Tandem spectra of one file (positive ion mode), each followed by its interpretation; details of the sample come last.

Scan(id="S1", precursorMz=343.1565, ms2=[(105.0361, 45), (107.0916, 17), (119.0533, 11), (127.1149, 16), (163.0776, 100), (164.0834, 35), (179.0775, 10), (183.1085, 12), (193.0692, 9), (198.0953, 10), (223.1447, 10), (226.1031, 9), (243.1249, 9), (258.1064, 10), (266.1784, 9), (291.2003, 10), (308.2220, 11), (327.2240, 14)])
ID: [M+H]+ of C20H22O5; probably Di(propylene glycol) dibenzoate, CC(COCC(C)OC(=O)c1ccccc1)OC(=O)c1ccccc1 or a near isomer. Estimated probability 0.74. Elutes at 4.1 min.
Structure candidates for C20H22O5 [M+H]+, most likely first: Di(propylene glycol) dibenzoate, CC(COCC(C)OC(=O)c1ccccc1)OC(=O)c1ccccc1, p=0.43 | 3-(3-benzoyloxypropoxy)propyl benzoate, O=C(OCCCOCCCOC(=O)c1ccccc1)c1ccccc1, p=0.08 | 2-(2-benzoyloxypropoxy)propyl benzoate, CC(COC(=O)c1ccccc1)OCC(C)OC(=O)c1ccccc1, p=0.06 | other, p=0.43
Annotated peaks: 243.1249 C12H19O5+ | 163.0776 C10H11O2+ | 105.0361 C7H5O+

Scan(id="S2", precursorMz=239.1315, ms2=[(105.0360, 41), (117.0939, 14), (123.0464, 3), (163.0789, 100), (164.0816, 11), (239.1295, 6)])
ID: Tentative composition C13H19O4+. This scan alone may not settle the call. Much of the strong signal is not assigned to this ion. Elutes at 4.1 min.

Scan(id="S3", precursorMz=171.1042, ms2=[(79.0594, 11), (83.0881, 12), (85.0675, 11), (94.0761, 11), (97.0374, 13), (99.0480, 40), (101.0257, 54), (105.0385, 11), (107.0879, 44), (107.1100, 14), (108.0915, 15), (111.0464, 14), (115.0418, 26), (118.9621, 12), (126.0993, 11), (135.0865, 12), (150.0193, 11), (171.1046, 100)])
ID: Composition C9H15O3+; not identified further. This scan alone may not settle the call. Elutes at 4.1 min.

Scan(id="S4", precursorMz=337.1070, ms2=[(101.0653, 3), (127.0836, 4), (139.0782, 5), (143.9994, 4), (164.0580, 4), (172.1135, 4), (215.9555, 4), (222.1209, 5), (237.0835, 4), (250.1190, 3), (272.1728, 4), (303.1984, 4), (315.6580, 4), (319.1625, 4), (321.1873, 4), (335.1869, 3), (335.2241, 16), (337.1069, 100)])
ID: Composition C18H18NaO5+; not identified further. This ion alone may not settle the call. Elutes at 4.1 min.

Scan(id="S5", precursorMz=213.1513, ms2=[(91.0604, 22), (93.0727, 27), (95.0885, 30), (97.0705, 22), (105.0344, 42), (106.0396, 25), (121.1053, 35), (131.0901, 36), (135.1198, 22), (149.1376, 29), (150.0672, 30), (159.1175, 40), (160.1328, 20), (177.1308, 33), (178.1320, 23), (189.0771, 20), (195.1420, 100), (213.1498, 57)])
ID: Tentative composition C12H21O3+. Much of the strong signal is not assigned to this ion. Elutes at 4.2 min.

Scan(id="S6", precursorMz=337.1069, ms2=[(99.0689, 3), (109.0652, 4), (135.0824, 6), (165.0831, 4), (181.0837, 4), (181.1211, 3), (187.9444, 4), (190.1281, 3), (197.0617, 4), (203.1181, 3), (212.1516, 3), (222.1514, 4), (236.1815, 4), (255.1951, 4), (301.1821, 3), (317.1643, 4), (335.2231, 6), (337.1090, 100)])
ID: Tentative composition C18H18NaO5+. This ion alone may not settle the call. Elutes at 4.2 min.

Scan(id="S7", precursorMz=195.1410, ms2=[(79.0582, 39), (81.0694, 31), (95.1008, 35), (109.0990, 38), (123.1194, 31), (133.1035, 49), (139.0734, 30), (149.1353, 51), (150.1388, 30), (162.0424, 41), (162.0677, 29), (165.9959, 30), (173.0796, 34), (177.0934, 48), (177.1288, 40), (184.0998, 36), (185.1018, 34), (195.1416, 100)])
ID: Tentative composition C12H19O2+. Elutes at 4.2 min.

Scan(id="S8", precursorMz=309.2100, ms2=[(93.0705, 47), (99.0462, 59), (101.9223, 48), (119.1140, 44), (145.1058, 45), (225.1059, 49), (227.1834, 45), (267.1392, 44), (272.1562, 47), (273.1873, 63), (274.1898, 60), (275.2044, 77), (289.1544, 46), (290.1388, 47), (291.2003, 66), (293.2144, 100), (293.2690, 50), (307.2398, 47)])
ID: Tentative composition C18H29O4+. Much of the strong signal is not assigned to this ion. Elutes at 4.3 min.

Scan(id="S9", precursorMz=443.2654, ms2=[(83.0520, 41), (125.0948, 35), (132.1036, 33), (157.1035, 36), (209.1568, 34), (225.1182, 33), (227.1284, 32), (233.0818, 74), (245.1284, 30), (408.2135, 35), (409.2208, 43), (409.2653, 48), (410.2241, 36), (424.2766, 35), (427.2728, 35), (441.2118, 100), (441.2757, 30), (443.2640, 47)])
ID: Not annotated. Elutes at 4.3 min.

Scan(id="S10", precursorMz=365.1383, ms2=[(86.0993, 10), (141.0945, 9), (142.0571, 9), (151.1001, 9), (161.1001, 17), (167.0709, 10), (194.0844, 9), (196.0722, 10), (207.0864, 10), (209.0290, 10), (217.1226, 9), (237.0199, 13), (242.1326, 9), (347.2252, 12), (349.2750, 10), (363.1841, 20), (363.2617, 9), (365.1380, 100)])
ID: Tentative composition C20H22NaO5+. This ion alone may not settle the call. Elutes at 4.3 min.

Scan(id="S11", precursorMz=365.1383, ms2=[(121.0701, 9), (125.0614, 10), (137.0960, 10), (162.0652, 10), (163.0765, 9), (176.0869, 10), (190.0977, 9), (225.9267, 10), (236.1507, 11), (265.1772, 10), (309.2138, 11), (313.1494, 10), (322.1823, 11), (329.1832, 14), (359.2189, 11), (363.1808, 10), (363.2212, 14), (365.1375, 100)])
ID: Composition C20H22NaO5+; not identified further. This ion alone may not settle the call. Elutes at 4.4 min.

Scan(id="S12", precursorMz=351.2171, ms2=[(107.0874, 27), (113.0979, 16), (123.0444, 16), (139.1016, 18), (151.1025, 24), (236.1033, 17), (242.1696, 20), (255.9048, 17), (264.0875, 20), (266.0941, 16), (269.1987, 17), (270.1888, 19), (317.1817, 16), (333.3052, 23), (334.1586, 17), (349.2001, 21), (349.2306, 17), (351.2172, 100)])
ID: Tentative composition C18H32NaO5+. This ion alone may not settle the call. Elutes at 4.4 min.

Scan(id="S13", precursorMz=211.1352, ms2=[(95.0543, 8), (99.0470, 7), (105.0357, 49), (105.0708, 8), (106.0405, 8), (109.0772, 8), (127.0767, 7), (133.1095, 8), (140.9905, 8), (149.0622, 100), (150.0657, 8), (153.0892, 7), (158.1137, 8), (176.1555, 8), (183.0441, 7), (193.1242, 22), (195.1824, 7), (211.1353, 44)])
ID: Tentative composition C12H19O3+. Estimated probability 0.87. Elutes at 4.4 min.
Annotated peaks: 211.1353 C12H19O3+ precursor | 193.1242 C12H17O2+ (H2O lost) | 149.0622 C9H9O2+ (C3H10O lost) | 127.0767 C7H11O2+ (C5H8O lost) | 105.0708 C8H9+ | 105.0357 C7H5O+

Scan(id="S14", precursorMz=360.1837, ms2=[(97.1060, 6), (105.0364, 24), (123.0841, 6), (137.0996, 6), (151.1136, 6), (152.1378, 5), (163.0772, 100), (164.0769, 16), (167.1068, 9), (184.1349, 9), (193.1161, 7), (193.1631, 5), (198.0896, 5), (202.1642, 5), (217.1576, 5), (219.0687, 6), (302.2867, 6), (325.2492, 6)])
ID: Tentative composition C20H26NO5+. Estimated probability 0.57. Elutes at 4.5 min.
Annotated peaks: 219.0687 C12H11O4+ | 184.1349 C10H18NO2+ | 167.1068 C10H15O2+ | 163.0772 C10H11O2+ | 151.1136 C10H15O+

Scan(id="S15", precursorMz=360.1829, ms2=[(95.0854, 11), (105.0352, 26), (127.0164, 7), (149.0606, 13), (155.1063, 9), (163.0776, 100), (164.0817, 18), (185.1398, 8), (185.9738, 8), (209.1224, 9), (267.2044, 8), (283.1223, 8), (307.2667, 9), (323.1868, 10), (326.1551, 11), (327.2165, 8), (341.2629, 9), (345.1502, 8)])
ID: Tentative composition C20H26NO5+. Estimated probability 0.57. Elutes at 4.5 min.
Annotated peaks: 163.0776 C10H11O2+ | 155.1063 C9H15O2+ | 149.0606 C9H9O2+ | 105.0352 C7H5O+ | 95.0854 C7H11+

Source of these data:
Source: Homo sapiens
Mass spectrometer: maXis
Preparation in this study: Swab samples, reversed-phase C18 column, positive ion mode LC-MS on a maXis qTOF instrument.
Material: swab, eye
Method: C18 column, positive mode, maXis
Project: Surferbiome Morocco
Keywords: surferbiome, americangut
MassIVE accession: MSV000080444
